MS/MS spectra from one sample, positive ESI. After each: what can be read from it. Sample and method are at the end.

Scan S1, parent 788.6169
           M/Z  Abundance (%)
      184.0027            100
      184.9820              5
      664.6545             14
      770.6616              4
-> Tentative composition C44H87NO8P+. This scan alone may not settle the call. Retention time: 1371 s.

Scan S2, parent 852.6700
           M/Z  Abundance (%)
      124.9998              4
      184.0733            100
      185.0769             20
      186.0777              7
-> Probably PC O-42:5, C50H92NO7P, as [M+H]+. The selected precursor is its M+2 isotope peak. Retention time: 1373 s.

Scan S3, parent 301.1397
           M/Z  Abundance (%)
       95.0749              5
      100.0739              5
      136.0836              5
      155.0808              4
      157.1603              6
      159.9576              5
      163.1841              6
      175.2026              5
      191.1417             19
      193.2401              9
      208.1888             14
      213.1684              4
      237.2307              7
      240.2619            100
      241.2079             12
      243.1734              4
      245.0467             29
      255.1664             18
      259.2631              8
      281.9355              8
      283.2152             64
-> Tentative composition C16H22NaO4+. This scan alone may not settle the call. Retention time: 1374 s.

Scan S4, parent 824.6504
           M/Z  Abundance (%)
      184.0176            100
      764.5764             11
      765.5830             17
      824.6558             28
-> Tentative composition C48H91NO7P+. This scan alone may not settle the call. Retention time: 1376 s.

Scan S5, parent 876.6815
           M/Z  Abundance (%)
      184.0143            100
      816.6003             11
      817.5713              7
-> Tentative composition C52H95NO7P+. This scan alone may not settle the call. Retention time: 1377 s.

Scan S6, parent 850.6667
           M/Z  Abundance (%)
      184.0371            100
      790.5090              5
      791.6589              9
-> Tentative composition C50H93NO7P+. Retention time: 1378 s.

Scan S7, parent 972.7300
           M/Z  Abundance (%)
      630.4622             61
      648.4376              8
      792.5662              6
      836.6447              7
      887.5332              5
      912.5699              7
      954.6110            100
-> Tentative composition C54H102NO13+. This scan alone may not settle the call. Retention time: 1379 s.

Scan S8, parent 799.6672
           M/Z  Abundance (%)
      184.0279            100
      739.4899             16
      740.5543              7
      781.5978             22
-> C46H92N2O6P+; most likely C46H91N2O6P as [M+H]+. No structure assigned. This scan alone may not settle the call. Retention time: 1384 s.

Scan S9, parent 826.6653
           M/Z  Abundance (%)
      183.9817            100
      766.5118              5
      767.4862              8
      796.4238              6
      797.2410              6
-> Tentative composition C48H93NO7P+. This scan alone may not settle the call. Some main peaks are unassigned, so the spectrum may be mixed. Retention time: 1384 s.

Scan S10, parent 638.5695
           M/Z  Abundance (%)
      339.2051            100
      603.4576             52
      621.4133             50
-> Ion formula C39H76NO5+; adduct and structure open. This scan alone may not settle the call. Some main peaks are unassigned, so the spectrum may be mixed. Retention time: 1397 s.

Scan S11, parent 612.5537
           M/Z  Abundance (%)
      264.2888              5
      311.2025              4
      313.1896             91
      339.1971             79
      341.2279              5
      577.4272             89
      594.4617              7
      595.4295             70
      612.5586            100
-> Tentative composition C37H74NO5+. This scan alone may not settle the call. Some main peaks are unassigned, so the spectrum may be mixed. Retention time: 1397 s.

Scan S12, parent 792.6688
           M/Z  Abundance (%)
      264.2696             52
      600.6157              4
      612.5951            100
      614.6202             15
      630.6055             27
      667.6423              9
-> Tentative composition C48H90NO7+. This scan alone may not settle the call. Retention time: 1409 s.

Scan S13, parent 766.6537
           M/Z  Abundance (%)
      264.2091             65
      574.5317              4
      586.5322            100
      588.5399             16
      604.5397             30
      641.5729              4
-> Probably HexCer 40:1;O2, C46H89NO8, as [M+H-H2O]+. This scan alone may not settle the call. Retention time: 1410 s.

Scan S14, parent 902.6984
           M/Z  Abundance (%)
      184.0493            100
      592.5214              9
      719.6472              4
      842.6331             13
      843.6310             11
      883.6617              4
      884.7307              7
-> Tentative composition C54H97NO7P+. This scan alone may not settle the call. Retention time: 1415 s.

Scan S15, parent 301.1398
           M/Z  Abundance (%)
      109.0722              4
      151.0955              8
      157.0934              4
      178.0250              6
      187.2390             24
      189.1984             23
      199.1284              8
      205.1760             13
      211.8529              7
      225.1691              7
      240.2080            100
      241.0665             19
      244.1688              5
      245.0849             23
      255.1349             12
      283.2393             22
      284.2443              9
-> Ion formula C16H22NaO4+; adduct and structure open. This ion alone may not settle the call. Retention time: 1418 s.

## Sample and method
Organism or sample type: Homo sapiens
Acquired on: LTQ Velos ETD
Study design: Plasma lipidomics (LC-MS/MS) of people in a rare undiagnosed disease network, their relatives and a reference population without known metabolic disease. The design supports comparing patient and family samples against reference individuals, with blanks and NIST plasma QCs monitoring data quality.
Material: blood plasma
Method: LC-MS/MS lipidomics positive mode
Clinical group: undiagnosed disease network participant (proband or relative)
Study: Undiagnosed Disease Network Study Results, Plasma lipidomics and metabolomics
